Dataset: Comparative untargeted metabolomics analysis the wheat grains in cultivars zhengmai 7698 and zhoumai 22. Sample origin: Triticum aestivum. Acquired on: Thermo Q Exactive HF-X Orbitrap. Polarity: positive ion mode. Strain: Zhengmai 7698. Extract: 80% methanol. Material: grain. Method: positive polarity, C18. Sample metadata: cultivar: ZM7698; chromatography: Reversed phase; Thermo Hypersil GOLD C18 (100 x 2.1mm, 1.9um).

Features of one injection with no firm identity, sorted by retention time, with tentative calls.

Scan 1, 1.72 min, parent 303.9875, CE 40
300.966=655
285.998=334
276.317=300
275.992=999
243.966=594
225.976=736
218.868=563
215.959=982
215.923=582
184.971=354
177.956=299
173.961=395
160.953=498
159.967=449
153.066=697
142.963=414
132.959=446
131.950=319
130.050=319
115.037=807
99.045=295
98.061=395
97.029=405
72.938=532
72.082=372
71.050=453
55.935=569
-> Likely inorganic or metal-containing ion.

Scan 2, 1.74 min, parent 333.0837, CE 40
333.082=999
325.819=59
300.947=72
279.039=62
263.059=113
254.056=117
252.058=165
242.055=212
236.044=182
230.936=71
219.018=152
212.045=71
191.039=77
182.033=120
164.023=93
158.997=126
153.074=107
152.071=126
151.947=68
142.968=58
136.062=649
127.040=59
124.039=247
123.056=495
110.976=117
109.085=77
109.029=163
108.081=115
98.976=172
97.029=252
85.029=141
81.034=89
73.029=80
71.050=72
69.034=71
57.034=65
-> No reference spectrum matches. No formula scored well. Low-mass fragments fit 127.040 C6H7O3+, 123.056 C6H7N2O+, 109.029 C6H5O2+, 108.081 C7H10N+, 97.029 C5H5O2+, 85.029 C4H5O2+, 81.034 C5H5O+, 73.029 C3H5O2+, 71.050 C4H7O+, 69.034 C4H5O+, 57.034 C3H5O+.

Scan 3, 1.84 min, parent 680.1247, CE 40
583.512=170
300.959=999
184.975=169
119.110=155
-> Likely inorganic or metal-containing ion.
